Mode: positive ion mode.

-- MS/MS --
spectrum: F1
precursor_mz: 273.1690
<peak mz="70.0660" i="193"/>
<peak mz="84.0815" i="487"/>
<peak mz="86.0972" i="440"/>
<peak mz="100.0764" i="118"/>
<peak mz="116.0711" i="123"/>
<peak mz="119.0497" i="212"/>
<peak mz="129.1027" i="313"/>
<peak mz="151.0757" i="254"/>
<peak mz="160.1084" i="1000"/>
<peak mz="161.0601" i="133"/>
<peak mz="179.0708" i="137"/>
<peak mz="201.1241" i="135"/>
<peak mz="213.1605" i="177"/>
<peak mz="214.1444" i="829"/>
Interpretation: Fragments with one fitting formula: 160.1084 C6H14N3O2+, 100.0764 C5H10NO+, 86.0972 C5H12N+, 84.0815 C5H10N+, 70.0660 C4H8N+. Commonly read as 86.0972 (leucine or isoleucine immonium), 84.0815 (lysine or pipecolate immonium), 70.0660 (proline immonium), though other structures fit. No formula scored well. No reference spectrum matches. tR 9.3 min.

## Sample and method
Organism: Mus musculus
Acquired on: Q-Exactive
Study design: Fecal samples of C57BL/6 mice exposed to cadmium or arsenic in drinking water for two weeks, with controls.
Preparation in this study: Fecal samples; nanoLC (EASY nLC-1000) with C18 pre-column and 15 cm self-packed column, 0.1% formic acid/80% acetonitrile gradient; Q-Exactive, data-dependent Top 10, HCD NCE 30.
Sample: time: 2 weeks exposure; method: nanoLC Q-Exactive positive DDA; medium: drinking water; strain: C57BL/6; material: feces
Study: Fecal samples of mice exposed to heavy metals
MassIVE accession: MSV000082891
